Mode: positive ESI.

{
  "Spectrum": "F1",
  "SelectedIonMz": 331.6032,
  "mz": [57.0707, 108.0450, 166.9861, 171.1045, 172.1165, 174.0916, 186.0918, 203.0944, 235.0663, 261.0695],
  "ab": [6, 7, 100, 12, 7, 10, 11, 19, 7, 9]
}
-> By mass alone: 108.0450 C6H6NO+, 57.0707 C4H9+. Formula: undetermined. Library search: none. Eluted at 2044 s.

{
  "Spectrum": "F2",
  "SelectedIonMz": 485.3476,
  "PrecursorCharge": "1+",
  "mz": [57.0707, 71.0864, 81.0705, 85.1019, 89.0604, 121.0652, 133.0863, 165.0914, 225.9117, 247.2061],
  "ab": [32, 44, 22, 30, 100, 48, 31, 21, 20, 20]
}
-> [M+H]+ of C27H48O7; a weak lead is CCCCCCCCCc1ccc(OCCOCCOCCOCCOCCOCCO)cc1 or something close to it. (p = 0.52). Eluted at 2044 s.
Peak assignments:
  57.0707 C4H9+
  71.0864 C5H11+
  81.0705 C6H9+
  85.1019 C6H13+
  121.0652 C8H9O+
  165.0914 C10H13O2+
  247.2061 C17H27O+
Ranked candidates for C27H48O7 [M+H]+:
  CCCCCCCCCc1ccc(OCCOCCOCCOCCOCCOCCO)cc1: 0.37
  CCCCCCCCCc1ccccc1OCCOCCOCCOCCOCCOCCO: 0.05
  CCCCCCC(C)(C)c1ccc(OCCOCCOCCOCCOCCOCCO)cc1: 0.04
  not listed: 0.54

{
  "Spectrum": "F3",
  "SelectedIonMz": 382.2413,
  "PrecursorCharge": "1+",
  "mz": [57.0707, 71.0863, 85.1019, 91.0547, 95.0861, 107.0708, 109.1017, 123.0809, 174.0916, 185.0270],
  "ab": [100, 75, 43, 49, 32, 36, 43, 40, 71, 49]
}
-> Ion formula probably C21H36NO3S+. (p = 0.72). Eluted at 2045 s.
Peak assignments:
  57.0707 C4H9+
  71.0863 C5H11+
  85.1019 C6H13+
  91.0547 C7H7+
  95.0861 C7H11+
  107.0708 C4H11O3+
  109.1017 C8H13+
  123.0809 C8H11O+

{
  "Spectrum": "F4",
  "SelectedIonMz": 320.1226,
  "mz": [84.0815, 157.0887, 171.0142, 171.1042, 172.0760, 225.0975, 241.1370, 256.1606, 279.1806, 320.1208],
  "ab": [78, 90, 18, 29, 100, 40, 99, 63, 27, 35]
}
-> By mass alone: 84.0815 C5H10N+. Formula: undetermined. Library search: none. Eluted at 2045 s.

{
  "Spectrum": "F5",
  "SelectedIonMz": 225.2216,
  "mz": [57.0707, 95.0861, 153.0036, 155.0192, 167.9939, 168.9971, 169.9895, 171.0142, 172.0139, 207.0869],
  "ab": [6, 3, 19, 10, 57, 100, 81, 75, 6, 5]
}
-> The ion is C15H29O+. Another ion of the same compound would help confirm this. Much of the strong signal is not assigned to this ion. Eluted at 2045 s.

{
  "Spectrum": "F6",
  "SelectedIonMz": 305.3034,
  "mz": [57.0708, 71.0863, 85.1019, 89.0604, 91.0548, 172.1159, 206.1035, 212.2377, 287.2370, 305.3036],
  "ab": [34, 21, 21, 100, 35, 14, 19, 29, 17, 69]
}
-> Ion formula probably C21H38N+. What was isolated is the M+1 isotope of that ion. Eluted at 2045 s.

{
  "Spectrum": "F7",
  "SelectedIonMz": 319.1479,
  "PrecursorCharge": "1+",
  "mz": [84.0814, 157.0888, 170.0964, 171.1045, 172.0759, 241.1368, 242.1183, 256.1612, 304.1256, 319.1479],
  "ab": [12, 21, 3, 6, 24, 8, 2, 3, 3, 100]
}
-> Likely N,N-dimethyl-5-piperidin-1-ylsulfonylnaphthalen-1-amine, CN(C)c1cccc2c(S(=O)(=O)N3CCCCC3)cccc12 (C17H22N2O2S, [M+H]+). Likely class: Naphthalenes. (p = 0.72). Eluted at 2045 s.
Peak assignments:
  84.0814 C5H10N+ tetrahydropyridinium (piperidine type)
  157.0888 C11H11N+•
  172.0759 C11H10NO+
  242.1183 C15H16NO2+
  304.1256 C16H20N2O2S+•
  319.1479 C17H23N2O2S+ (precursor)
Ranked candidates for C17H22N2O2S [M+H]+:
  N,N-dimethyl-5-piperidin-1-ylsulfonylnaphthalen-1-amine, CN(C)c1cccc2c(S(=O)(=O)N3CCCCC3)cccc12: 0.72
  not listed: 0.28

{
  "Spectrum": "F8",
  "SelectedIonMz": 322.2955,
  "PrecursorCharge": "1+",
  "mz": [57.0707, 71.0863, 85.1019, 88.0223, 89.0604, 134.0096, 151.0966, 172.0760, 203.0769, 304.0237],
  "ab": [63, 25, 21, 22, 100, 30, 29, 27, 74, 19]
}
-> Ion formula probably C17H40NO4+. (p = 0.57). Eluted at 2045 s.
Peak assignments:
  57.0707 C4H9+
  71.0863 C5H11+
  85.1019 C6H13+
  151.0966 C6H15O4+
Ranked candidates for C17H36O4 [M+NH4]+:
  2-[2-(2-undecoxyethoxy)ethoxy]ethanol, CCCCCCCCCCCOCCOCCOCCO: 0.38
  not listed: 0.62

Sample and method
Source given for the study: environmental samples
Method: amino acid targeted analysis
Material: fracking fluid
Data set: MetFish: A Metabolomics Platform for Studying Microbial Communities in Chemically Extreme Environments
